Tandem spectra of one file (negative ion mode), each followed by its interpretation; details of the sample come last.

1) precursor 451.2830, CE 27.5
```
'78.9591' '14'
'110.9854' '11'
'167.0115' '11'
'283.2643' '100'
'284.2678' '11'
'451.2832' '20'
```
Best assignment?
[M-H]- of C22H45O7P; probably CCCCCCCCCCCCCCCCCC(=O)OCC(O)COP(=O)(O)OC or a near isomer. Likely class: Glycerophospholipids. (p = 0.72).
Structure candidates for C22H45O7P [M-H]-, most likely first: CCCCCCCCCCCCCCCCCC(=O)OCC(O)COP(=O)(O)OC (0.72); CCCCCCCCCCCCCCCCCC(=O)OC(CO)COP(=O)(O)OC (in silico) (0.03); not listed (0.25)
Peak formulas, by exact mass: 78.9591 = O3P-; 110.9854 = CH4O4P-; 167.0115 = C4H8O5P-; 283.2643 = C18H35O2-; 451.2832 = C22H44O7P- precursor

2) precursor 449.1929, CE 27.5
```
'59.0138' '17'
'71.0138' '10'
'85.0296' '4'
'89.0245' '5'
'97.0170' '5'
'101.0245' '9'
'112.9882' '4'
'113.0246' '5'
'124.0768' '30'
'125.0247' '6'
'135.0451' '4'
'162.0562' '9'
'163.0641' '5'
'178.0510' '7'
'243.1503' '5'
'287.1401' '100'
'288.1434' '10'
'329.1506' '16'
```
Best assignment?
Ion C22H29N2O8-, likely [M-H]- of C22H30N2O8; structure open. (p = 0.87).
Peak formulas, by exact mass: 59.0138 = C2H3O2-; 71.0138 = C3H3O2-; 85.0296 = C4H5O2-; 89.0245 = C3H5O3-; 101.0245 = C4H5O3-; 113.0246 = C5H5O3-; 124.0768 = C7H10NO-; 125.0247 = C6H5O3-; 135.0451 = C8H7O2-; 162.0562 = C9H8NO2-; 178.0510 = C9H8NO3-; 243.1503 = C15H19N2O-; 287.1401 = C16H19N2O3-; 329.1506 = C18H21N2O4-

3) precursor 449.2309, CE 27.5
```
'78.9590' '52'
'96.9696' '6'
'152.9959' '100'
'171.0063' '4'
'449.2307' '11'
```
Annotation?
A weak lead: LPA 18:2;O, C21H39O8P, [M-H]-. (p = 0.94).
Peak formulas, by exact mass: 78.9590 = O3P-; 96.9696 = H2O4P-; 152.9959 = C3H6O5P-; 171.0063 = C3H8O6P-; 449.2307 = C21H38O8P- precursor

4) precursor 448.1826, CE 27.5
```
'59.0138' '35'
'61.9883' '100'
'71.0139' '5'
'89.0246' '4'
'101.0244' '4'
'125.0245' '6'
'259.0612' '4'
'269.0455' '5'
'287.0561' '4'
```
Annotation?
Fragments with one fitting formula: 125.0245 C6H5O3-, 59.0138 C2H3O2-. No formula scored well. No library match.

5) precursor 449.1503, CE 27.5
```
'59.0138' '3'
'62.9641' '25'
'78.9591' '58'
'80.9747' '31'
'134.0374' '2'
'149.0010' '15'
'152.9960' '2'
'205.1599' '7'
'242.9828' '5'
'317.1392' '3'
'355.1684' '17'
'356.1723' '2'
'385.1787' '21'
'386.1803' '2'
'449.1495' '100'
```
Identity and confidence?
Ion C19H31O8P2-, likely [M-H]- of C19H32O8P2; structure open. (p = 0.71).
Peak formulas, by exact mass: 59.0138 = C2H3O2-; 78.9591 = O3P-; 80.9747 = H2O3P-; 149.0010 = C4H6O4P-; 205.1599 = C14H21O-; 242.9828 = C5H9O7P2-; 355.1684 = C18H28O5P-; 449.1495 = C19H31O8P2- precursor

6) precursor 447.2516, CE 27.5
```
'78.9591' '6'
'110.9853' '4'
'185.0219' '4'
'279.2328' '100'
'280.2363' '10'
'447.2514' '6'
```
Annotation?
Tentatively CCCCCC=CCC=CCCCCCCCC(=O)OCC(O)COP(=O)(O)OC or a related isomer (C22H41O7P, [M-H]-). Likely class: Glycerophospholipids. (p = 0.55).
Structure candidates for C22H41O7P [M-H]-, most likely first: CCCCCC=CCC=CCCCCCCCC(=O)OCC(O)COP(=O)(O)OC (0.55); CCCCCC=CCC=CCCCCCCCC(=O)OC(CO)COP(=O)(O)OC (in silico) (0.06); not listed (0.39)
Peak formulas, by exact mass: 78.9591 = O3P-; 110.9853 = CH4O4P-; 185.0219 = C4H10O6P-; 279.2328 = C18H31O2-; 447.2514 = C22H40O7P- precursor

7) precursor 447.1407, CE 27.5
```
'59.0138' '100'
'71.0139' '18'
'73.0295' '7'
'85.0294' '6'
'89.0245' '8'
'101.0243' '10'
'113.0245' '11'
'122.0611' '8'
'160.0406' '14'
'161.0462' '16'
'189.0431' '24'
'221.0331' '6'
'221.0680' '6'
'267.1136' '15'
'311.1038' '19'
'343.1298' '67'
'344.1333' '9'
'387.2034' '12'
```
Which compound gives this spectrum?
Fragments with one fitting formula: 161.0462 C6H9O5-, 122.0611 C7H8NO-, 113.0245 C5H5O3-, 101.0243 C4H5O3-, 89.0245 C3H5O3-, 85.0294 C4H5O2-, 73.0295 C3H5O2-, 71.0139 C3H3O2-, 59.0138 C2H3O2-. Possible markers: 161.0462 (hexose fragment). No formula scored well. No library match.

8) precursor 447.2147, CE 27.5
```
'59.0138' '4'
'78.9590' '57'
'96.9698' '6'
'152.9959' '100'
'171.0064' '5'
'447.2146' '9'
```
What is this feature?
Probably LPA 18:3;O, C21H37O8P, as [M-H]-. (p = 0.80).
Peak formulas, by exact mass: 59.0138 = C2H3O2-; 78.9590 = O3P-; 96.9698 = H2O4P-; 152.9959 = C3H6O5P-; 171.0064 = C3H8O6P-; 447.2146 = C21H36O8P- precursor

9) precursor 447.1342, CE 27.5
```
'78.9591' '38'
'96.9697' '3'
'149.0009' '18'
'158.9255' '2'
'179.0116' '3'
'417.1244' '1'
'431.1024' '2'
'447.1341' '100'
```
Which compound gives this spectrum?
Ion formula probably C19H29O8P2-. (p = 0.57).
Structure candidates for C19H30O8P2 [M-H]-, most likely first: CC(C)(C)c1ccc(OP2(=O)OCC3(COP(=O)(O)OC3)CO2)c(C(C)(C)C)c1 (0.47); not listed (0.53)
Peak formulas, by exact mass: 78.9591 = O3P-; 96.9697 = H2O4P-; 149.0009 = C4H6O4P-; 179.0116 = C5H8O5P-; 447.1341 = C19H29O8P2- precursor

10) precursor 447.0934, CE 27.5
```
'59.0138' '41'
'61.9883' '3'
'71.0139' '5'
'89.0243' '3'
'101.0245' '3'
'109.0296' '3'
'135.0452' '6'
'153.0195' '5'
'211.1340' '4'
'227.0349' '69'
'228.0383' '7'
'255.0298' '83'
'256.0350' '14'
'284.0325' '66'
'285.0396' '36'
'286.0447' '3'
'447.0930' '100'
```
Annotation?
[M-H]- of C21H20O11; probably Kaempferol-3-O-glucoside, O=c1c(OC2OC(CO)C(O)C(O)C2O)c(-c2ccc(O)cc2)oc2cc(O)cc(O)c12 or a near isomer. Likely class: Flavonoids. (p = 0.84).
Structure candidates for C21H20O11 [M-H]-, most likely first: Kaempferol-3-O-glucoside, O=c1c(OC2OC(CO)C(O)C(O)C2O)c(-c2ccc(O)cc2)oc2cc(O)cc(O)c12 (0.84); not listed (0.16)
Peak formulas, by exact mass: 59.0138 = C2H3O2-; 71.0139 = C3H3O2-; 135.0452 = C8H7O2-; 153.0195 = C7H5O4-; 227.0349 = C13H7O4-; 284.0325 = C15H8O6-•; 447.0930 = C21H19O11- precursor

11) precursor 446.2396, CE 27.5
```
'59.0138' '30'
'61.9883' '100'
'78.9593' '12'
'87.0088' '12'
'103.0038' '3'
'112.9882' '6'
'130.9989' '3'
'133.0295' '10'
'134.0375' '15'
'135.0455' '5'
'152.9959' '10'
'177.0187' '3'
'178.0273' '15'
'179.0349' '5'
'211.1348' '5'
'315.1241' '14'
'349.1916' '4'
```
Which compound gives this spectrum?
Formula candidates: C21H36NO9- 0.88. Under C21H36NO9-: peaks explained: 315.1241 C18H19O5-, 211.1348 C12H19O3-, 179.0349 C9H7O4-, 135.0455 C8H7O2-, 133.0295 C8H5O2-, 112.9882 C4HO4-, 87.0088 C3H3O3-, 59.0138 C2H3O2-. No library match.

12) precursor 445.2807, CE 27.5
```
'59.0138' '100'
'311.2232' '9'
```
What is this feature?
Ion formula probably C23H41O8-. (p = 0.73).
Peak formulas, by exact mass: 59.0138 = C2H3O2-; 311.2232 = C18H31O4-

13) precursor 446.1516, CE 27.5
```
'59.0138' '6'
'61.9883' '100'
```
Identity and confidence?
Fragments with one fitting formula: 59.0138 C2H3O2-. Formula candidates: C15H28NO14- 0.81; C28H20N3O3- 0.16. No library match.

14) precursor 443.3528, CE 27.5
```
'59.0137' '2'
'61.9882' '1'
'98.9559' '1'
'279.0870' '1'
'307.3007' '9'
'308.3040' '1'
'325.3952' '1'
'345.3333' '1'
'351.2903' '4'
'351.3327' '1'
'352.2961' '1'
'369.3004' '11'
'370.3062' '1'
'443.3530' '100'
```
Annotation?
Ion formula probably C29H47O3-.

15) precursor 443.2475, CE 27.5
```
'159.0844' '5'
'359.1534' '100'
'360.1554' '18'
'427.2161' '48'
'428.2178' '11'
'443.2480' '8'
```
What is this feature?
Formula candidates: C23H39O6S- 0.34. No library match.

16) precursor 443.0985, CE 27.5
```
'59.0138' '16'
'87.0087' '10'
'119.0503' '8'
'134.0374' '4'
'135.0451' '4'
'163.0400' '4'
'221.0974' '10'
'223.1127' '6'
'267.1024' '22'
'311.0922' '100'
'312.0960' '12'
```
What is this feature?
Ion C22H19O10-, likely [M-H]- of C22H20O10; structure open.

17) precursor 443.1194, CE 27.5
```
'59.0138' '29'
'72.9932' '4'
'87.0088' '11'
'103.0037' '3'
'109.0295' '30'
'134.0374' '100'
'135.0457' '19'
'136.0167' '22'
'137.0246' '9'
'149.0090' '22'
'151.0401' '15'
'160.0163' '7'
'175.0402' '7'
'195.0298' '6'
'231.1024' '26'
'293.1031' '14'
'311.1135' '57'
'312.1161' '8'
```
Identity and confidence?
Ion formula probably C19H23O12-. (p = 0.59).
Peak formulas, by exact mass: 59.0138 = C2H3O2-; 72.9932 = C2HO3-; 87.0088 = C3H3O3-; 109.0295 = C6H5O2-; 134.0374 = C8H6O2-•; 135.0457 = C8H7O2-; 136.0167 = C7H4O3-•; 137.0246 = C7H5O3-; 149.0090 = C4H5O6-; 151.0401 = C8H7O3-; 175.0402 = C10H7O3-; 195.0298 = C9H7O5-; 231.1024 = C14H15O3-; 293.1031 = C15H17O6-; 311.1135 = C15H19O7-

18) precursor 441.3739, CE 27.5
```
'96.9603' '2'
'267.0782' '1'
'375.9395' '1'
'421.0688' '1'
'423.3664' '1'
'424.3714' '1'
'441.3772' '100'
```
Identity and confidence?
Ion formula probably C30H49O2-.

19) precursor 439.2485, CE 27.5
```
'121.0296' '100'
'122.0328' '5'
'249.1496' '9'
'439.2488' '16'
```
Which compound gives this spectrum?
Ion C27H35O5-, likely [M-H]- of C27H36O5; structure open. (p = 0.81).
Peak formulas, by exact mass: 121.0296 = C7H5O2-; 249.1496 = C15H21O3-; 439.2488 = C27H35O5- precursor

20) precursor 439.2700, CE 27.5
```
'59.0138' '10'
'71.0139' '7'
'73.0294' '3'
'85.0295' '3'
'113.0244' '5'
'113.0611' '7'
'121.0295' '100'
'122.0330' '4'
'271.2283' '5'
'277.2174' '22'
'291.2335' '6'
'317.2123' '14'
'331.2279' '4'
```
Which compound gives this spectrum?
Ion C24H39O7-, likely [M-H]- of C24H40O7; structure open. (p = 0.70).
Structure candidates for C24H40O7 [M-H]-, most likely first: 2-(4-dodecoxyphenoxy)-6-(hydroxymethyl)oxane-3,4,5-triol, CCCCCCCCCCCCOc1ccc(OC2OC(CO)C(O)C(O)C2O)cc1 (0.19); not listed (0.81)
Peak formulas, by exact mass: 59.0138 = C2H3O2-; 71.0139 = C3H3O2-; 113.0244 = C5H5O3-; 113.0611 = C6H9O2-; 121.0295 = C7H5O2-; 271.2283 = C16H31O3-; 277.2174 = C18H29O2-; 291.2335 = C19H31O2-; 317.2123 = C20H29O3-

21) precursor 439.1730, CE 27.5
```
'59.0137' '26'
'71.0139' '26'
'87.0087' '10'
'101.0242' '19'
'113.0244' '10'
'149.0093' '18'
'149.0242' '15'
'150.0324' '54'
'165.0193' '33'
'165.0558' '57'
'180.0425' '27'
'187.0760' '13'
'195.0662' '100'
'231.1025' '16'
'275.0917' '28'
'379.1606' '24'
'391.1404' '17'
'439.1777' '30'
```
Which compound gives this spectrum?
Fragments with one fitting formula: 165.0193 C8H5O4-, 113.0244 C5H5O3-, 101.0242 C4H5O3-, 87.0087 C3H3O3-, 71.0139 C3H3O2-, 59.0137 C2H3O2-. No formula scored well. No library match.

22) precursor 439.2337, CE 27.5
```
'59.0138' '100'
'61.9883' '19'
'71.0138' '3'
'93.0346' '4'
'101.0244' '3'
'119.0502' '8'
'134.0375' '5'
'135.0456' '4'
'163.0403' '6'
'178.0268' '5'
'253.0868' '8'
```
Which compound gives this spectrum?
Ion formula probably C23H35O8-. (p = 0.59).
Peak formulas, by exact mass: 59.0138 = C2H3O2-; 119.0502 = C8H7O-; 135.0456 = C8H7O2-; 163.0403 = C9H7O3-

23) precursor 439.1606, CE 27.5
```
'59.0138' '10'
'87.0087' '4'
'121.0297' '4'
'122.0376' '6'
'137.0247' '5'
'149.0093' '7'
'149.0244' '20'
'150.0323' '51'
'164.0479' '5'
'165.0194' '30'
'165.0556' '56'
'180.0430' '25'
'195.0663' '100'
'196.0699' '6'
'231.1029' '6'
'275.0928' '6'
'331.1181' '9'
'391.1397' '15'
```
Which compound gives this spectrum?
[M-H]- of C21H28O10; best candidate, uncertain: COc1cc(C(O)C(CO)Oc2c(OC)cc(C(O)C(O)CO)cc2OC)ccc1O. (p = 0.63).
Structure candidates for C21H28O10 [M-H]-, most likely first: COc1cc(C(O)C(CO)Oc2c(OC)cc(C(O)C(O)CO)cc2OC)ccc1O (0.63); not listed (0.37)
Peak formulas, by exact mass: 59.0138 = C2H3O2-; 87.0087 = C3H3O3-; 137.0247 = C7H5O3-; 149.0093 = C4H5O6-; 149.0244 = C8H5O3-; 150.0323 = C8H6O3-•; 165.0194 = C8H5O4-; 165.0556 = C9H9O3-; 180.0430 = C9H8O4-•; 195.0663 = C10H11O4-; 231.1029 = C14H15O3-; 275.0928 = C15H15O5-; 391.1397 = C20H23O8-

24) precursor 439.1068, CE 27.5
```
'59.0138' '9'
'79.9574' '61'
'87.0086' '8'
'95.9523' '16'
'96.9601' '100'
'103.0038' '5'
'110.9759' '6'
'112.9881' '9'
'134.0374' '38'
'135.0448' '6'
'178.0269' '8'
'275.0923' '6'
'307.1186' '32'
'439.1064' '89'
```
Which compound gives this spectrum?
Ion C20H23O9S-, likely [M-H]- of C20H24O9S; structure open. (p = 0.86).
Structure candidates for C20H24O9S [M-H]-, most likely first: COc1cc(CC2COC(c3ccc(O)c(OC)c3)C2COS(=O)(=O)O)ccc1O (in silico) (0.13); COc1cc(C2c3cc(O)c(OC)cc3CC(CO)C2COS(=O)(=O)O)ccc1O (0.05); not listed (0.82)
Peak formulas, by exact mass: 59.0138 = C2H3O2-; 87.0086 = C3H3O3-; 96.9601 = HO4S-; 103.0038 = C3H3O4-; 110.9759 = CH3O4S-; 112.9881 = C4HO4-; 134.0374 = C8H6O2-•; 135.0448 = C8H7O2-; 275.0923 = C15H15O5-; 307.1186 = C16H19O6-; 439.1064 = C20H23O9S- precursor

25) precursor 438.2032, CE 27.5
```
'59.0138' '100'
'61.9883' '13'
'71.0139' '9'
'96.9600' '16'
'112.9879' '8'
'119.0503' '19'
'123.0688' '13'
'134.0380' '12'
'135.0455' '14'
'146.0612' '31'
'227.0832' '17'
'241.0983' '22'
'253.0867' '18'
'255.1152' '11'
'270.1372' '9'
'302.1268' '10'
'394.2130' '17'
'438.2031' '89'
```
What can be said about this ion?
Formula candidates: C24H28N3O5- 0.73. Under C24H28N3O5-: main product ions: 255.1152 C15H15N2O2-, 241.0983 C14H13N2O2-, 227.0832 C13H11N2O2-, 146.0612 C9H8NO-, 135.0455 C8H7O2-, 119.0503 C8H7O-, 112.9879 C4HO4-, 71.0139 C3H3O2-, 59.0138 C2H3O2-. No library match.

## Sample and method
Source given for the study: Pterocarpus macrocarpus
MS platform: Q Exactive
Data set: Reference metabolome of Pterocarpus macrocarpus, several tissues, redundant spectra removed
